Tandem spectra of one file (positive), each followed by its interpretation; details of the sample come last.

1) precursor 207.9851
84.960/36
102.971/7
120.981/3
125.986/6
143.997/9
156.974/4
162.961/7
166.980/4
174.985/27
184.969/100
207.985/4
Likely inorganic or metal-containing ion. RT = 0.5 min

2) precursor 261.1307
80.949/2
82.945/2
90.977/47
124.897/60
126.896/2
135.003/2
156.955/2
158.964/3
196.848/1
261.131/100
Likely inorganic or metal-containing ion. RT = 0.7 min

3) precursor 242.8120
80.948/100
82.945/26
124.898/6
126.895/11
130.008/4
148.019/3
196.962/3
Likely inorganic or metal-containing ion. RT = 0.8 min

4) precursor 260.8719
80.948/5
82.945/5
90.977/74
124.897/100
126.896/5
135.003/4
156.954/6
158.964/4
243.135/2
Likely inorganic or metal-containing ion. RT = 0.8 min

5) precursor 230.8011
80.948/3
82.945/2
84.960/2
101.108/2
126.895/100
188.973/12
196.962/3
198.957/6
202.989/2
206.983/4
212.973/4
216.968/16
Likely inorganic or metal-containing ion. RT = 0.9 min

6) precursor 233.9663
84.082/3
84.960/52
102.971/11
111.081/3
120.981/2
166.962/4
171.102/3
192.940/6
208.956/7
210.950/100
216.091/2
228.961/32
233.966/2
Likely inorganic or metal-containing ion. RT = 1.1 min

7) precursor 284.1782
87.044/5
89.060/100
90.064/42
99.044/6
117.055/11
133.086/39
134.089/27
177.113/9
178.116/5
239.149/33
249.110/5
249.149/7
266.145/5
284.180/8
[M+H]+ of C12H26O7, probably Hexaethylene glycol, OCCOCCOCCOCCOCCOCCO. Class: Organooxygen compounds. The selected precursor is its M+1 isotope peak. RT = 2.7 min

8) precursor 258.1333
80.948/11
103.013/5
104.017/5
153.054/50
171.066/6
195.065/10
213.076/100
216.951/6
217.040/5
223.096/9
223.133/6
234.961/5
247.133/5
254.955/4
Mass differences fit C2H7N to 213.076. By mass alone: 171.066 C8H11O4+, 153.054 C8H9O3+. Tentative formulas, best first: C12H20NO5+ 0.39. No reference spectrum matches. RT = 3.4 min

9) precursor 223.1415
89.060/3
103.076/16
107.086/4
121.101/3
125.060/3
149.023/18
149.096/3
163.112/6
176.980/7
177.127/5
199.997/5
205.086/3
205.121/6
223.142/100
Composition C10H20N2NaO2+; not identified further. This ion alone may not settle the call. RT = 3.7 min

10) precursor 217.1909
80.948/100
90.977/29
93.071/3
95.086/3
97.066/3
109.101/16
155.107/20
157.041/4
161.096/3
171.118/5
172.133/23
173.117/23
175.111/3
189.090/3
Mass differences fit C2H7N to 172.133. No confident formula. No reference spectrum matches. RT = 4.1 min

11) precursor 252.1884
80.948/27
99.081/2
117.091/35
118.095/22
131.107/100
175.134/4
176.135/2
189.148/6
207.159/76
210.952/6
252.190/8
Ion C12H27O5+, likely [M+H]+ of C12H26O5; structure open. Class: Organooxygen compounds. The selected precursor is its M+1 isotope peak. RT = 4.5 min

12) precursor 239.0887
89.060/17 C4H9O2+ (C6H7NaO3 lost)
90.977/5
91.055/3 C7H7+ (C3H9NaO5 lost)
109.065/3 C7H9O+ (C3H7NaO4 lost)
123.081/3 C8H11O+ (C2H5NaO4 lost)
133.086/6 C6H13O3+ (C4H3NaO2 lost)
133.101/3
137.096/3 C9H13O+ (CH3NaO4 lost)
147.117/3
161.096/4
175.111/3
203.106/3
221.117/6
239.089/100 C10H16NaO5+ precursor
Best ion formula, uncertain: C10H16NaO5+. The call may need more than this one scan. RT = 4.5 min

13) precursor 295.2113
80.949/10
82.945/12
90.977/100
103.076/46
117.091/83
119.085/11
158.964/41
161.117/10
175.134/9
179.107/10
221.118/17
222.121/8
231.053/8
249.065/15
Ion C14H31O6+, likely [M+H]+ of C14H30O6; structure open. RT = 4.7 min

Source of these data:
Instrument: Q Exactive
Run type: blank
Study: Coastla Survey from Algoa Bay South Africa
